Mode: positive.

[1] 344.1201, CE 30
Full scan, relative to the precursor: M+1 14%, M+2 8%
strong (> 20 %): 103.0578 [C5H11S+] / 131.0526 [C6H11OS+]
weak (≤ 20 %): 85.0286 [C4H5O2+] / 87.0264
What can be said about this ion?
Ion C12H26NO6S2+, likely [M+NH4]+ of C12H22O6S2; structure open. It comes off at 2.0 min.
Candidates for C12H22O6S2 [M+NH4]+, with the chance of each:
  0.21 CSCCCCC(=O)SC1OC(CO)C(O)C(O)C1O (in silico)
  0.79 something else

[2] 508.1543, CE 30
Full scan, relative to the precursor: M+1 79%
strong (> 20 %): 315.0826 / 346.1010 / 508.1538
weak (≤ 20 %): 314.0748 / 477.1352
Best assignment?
Losses from the precursor: C6H10O5 to 346.1010. It comes off at 1.8 min.

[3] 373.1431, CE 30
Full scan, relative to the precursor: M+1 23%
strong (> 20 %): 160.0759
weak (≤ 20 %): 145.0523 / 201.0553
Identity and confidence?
Candidate ion formulas, none certain: C19H22ClN4O2+ (78% of fragment height); C16H25N2O6S+ (73% of fragment height). Top candidate: [M+H]+ of C19H21ClN4O2. If C19H22ClN4O2+: assigned ions: 160.0759 C10H10NO+, 145.0523 C6H10ClN2+. It comes off at 1.9 min.

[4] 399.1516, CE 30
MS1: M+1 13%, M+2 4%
strong (> 20 %): 203.1103 [C10H19O2S+]
weak (≤ 20 %): 69.0701 [C5H9+] / 139.1122 / 175.1147 / 221.1207 [C10H21O3S+]
What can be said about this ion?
Best ion formula, uncertain: C16H31O7S2+. It comes off at 1.7 min.

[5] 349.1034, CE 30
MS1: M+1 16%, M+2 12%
strong (> 20 %): 173.0711 [C10H9N2O+] / 187.0328 / 286.0714 [C15H12NO5+]
weak (≤ 20 %): 130.0650 [C9H8N+] / 145.0756 [C9H9N2+] / 158.0602 [C10H8NO+] / 186.0553 [C11H8NO2+] / 304.0805 / 331.0926 [C16H15N2O6+]
What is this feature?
Best ion formula, uncertain: C16H17N2O7+. It comes off at 1.6 min.

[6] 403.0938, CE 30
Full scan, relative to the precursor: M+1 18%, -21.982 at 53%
strong (> 20 %): 185.0422 / 193.0374 [C10H6N2NaO+] / 210.0223 [C9H8NO3S+] / 211.0295 / 239.0250 [C11H8N2NaOS+] / 241.0414 [C11H10N2NaOS+] / 372.0753 [C16H17N2NaO5S+•] / 373.0838 [C16H18N2NaO5S+] / 403.0932 [C17H20N2NaO6S+ precursor]
weak (≤ 20 %): 54.9548 / 97.0262 [C3H6NaO2+] / 111.0418 [C4H8NaO2+] / 128.0445 / 167.0318 [C6H8NaO4+] / 194.0452 [C9H8NO4+] / 211.0109 / 267.0194 [C12H8N2NaO2S+] / 276.7820
Identity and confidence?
Ion C17H20N2NaO6S+, likely [M+Na]+ of C17H20N2O6S; structure open. This ion alone may not settle the call. It comes off at 1.7 min.

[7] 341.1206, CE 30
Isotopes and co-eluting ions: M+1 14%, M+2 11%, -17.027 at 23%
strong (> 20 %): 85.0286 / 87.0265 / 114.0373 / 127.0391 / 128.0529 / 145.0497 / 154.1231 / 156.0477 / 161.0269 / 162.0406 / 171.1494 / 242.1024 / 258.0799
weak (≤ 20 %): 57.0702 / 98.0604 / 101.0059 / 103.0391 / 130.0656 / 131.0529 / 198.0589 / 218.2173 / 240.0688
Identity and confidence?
By mass alone: 154.1231 C9H16NO+, 145.0497 C6H9O4+, 130.0656 C9H8N+, 127.0391 C6H7O3+, 103.0391 C4H7O3+, 98.0604 C5H8NO+, 85.0286 C4H5O2+, 57.0702 C4H9+. Candidate ion formulas, none certain: C12H25N2O5S2+ (93% of fragment height). It comes off at 2.0 min.

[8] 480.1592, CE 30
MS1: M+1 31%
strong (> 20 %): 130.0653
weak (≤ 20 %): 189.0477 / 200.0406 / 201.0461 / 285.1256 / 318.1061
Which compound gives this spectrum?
Losses from the precursor: C6H10O5 to 318.1061. By mass alone: 130.0653 C9H8N+. Often a marker: 130.0653 (indole methylene); isomers are possible. Candidate ion formulas, none certain: C25H26N3O5S+ (92% of fragment height). It comes off at 1.9 min.

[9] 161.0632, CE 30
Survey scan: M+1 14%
strong (> 20 %): 69.0701 [C5H9+] / 133.0683 [C6H13OS+] / 161.0628 [C7H13O2S+ precursor]
weak (≤ 20 %): 87.0443
Which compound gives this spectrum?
Best ion formula, uncertain: C7H13O2S+. It comes off at 2.1 min.

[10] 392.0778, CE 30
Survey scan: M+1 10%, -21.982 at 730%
strong (> 20 %): 392.0777 [C16H19NNaO7S+ precursor]
weak (≤ 20 %): 66.0814 / 149.0233 [C8H5O3+] / 150.0273 / 197.0393 / 214.0473 [C10H9NNaO3+] / 217.1036 / 239.8135 / 371.4361
Best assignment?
Ion C16H19NNaO7S+, likely [M+Na]+ of C16H19NO7S; structure open. This ion alone may not settle the call. It comes off at 1.7 min.

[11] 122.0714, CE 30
strong (> 20 %): 95.0605 [C5H7N2+] / 122.0715 [C6H8N3+ precursor]
What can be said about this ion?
Ion C6H8N3+, likely [M+H]+ of C6H7N3; structure open. The spectrum may be mixed. It comes off at 1.6 min.

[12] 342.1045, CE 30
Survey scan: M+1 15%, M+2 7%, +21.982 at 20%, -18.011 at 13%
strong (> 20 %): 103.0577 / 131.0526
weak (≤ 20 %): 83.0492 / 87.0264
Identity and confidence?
Candidate ion formulas, none certain: C12H24NO6S2+ (100% of fragment height). Top candidate: [M+H]+ of C12H23NO6S2. If C12H24NO6S2+: main product ions: 131.0526 C6H11OS+, 103.0577 C5H11S+. It comes off at 1.9 min.

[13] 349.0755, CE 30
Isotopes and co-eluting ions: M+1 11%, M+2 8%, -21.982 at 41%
strong (> 20 %): 349.0753 [C12H22NaO6S2+ precursor]
weak (≤ 20 %): 131.0525 [C6H11OS+] / 173.0713 / 185.0424 / 187.0216 / 219.0300 [C6H12NaO5S+]
What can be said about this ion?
Ion C12H22NaO6S2+, likely [M+Na]+ of C12H22O6S2; structure open. This ion alone may not settle the call. It comes off at 2.0 min.

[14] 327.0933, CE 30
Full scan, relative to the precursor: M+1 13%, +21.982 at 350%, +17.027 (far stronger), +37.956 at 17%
strong (> 20 %): 103.0578 [C5H11S+] / 131.0527 [C6H11OS+]
weak (≤ 20 %): 61.0108 [C2H5S+] / 83.0493 [C5H7O+] / 85.0285 [C4H5O2+] / 87.0265 [C4H7S+] / 154.1229 / 171.1495
Annotation?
Best ion formula, uncertain: C12H23O6S2+. This ion alone may not settle the call. It comes off at 2.0 min.

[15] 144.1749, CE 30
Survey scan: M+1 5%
strong (> 20 %): 144.1749 [C9H22N+ precursor]
weak (≤ 20 %): 57.0702 [C4H9+] / 88.1124 [C5H14N+] / 102.1277 [C6H16N+] / 121.9663 / 130.9579
Which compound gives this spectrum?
Ion C9H22N+, likely [M+H]+ of C9H21N; structure open. Class: Organonitrogen compounds. It comes off at 2.0 min.

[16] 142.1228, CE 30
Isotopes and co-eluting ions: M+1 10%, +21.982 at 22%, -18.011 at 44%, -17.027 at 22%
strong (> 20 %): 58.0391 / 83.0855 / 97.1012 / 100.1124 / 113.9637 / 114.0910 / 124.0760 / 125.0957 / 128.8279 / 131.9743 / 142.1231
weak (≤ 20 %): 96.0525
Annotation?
Best ion formula, uncertain: C8H16NO+. Much of the strong signal is not assigned to this ion. It comes off at 1.6 min.

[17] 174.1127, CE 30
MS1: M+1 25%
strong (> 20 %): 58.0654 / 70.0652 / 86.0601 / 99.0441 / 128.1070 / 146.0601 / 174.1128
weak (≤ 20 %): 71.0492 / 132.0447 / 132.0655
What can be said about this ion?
Losses from the precursor: C3H6 to 132.0655, CH2O2 to 128.1070. By mass alone: 132.0655 C5H10NO3+, 128.1070 C7H14NO+, 99.0441 C5H7O2+, 86.0601 C4H8NO+, 70.0652 C4H8N+, 58.0654 C3H8N+. Often a marker: 70.0652 (proline immonium); isomers are possible. It comes off at 1.6 min.

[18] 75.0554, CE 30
strong (> 20 %): 58.0291 [C2H4NO+] / 75.0554 [C2H7N2O+ precursor]
Identity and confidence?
Ion C2H7N2O+, likely [M+H]+ of C2H6N2O; structure open. This scan alone may not settle the call. It comes off at 1.8 min.
Candidates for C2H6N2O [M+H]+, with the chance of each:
  0.31 Acethydrazide, CC(=O)NN
  0.07 Glycinamide, NCC(N)=O
  0.62 something else

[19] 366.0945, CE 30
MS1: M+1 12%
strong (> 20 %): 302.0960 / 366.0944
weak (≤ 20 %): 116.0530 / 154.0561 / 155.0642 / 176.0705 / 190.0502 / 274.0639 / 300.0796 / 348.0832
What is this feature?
Losses from the precursor: H2O to 348.0832. Candidate ion formulas, none certain: C16H20N3O3S2+ (86% of fragment height). It comes off at 1.8 min.

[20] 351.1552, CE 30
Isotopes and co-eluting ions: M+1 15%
strong (> 20 %): 130.0650 [C9H8N+] / 146.0598 [C9H8NO+] / 174.0552 [C10H8NO2+] / 189.0436 / 191.0812 [C10H11N2O2+] / 218.7574
weak (≤ 20 %): 80.9724 / 162.0329 / 189.0257 / 191.2303 / 207.0652 [C11H11O4+] / 306.0955
What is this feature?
Best ion formula, uncertain: C17H23N2O6+. This scan alone may not settle the call. It comes off at 1.6 min.

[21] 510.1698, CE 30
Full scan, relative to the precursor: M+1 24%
strong (> 20 %): 130.0653 [C9H8N+] / 160.0758 [C10H10NO+] / 219.0589 [C11H11N2OS+] / 348.1167 [C20H18N3OS+]
weak (≤ 20 %): 189.0483 / 212.8158 / 230.0509 / 231.0567 / 381.1132 [C25H17O4+] / 510.1653 [C26H28N3O6S+ precursor]
Best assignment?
Best ion formula, uncertain: C26H28N3O6S+. It comes off at 1.9 min.

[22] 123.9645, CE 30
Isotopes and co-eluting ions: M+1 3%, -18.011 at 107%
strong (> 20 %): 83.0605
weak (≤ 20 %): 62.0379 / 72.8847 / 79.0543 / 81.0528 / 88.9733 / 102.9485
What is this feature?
No annotation. It comes off at 1.7 min.

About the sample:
Sample origin: Arabidopsis thaliana
Mass spectrometer: Thermo Q Exactive HF hybrid Orbitrap
This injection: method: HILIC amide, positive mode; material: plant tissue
Data set: Arabidopsis Nit1 knockout metabolomics
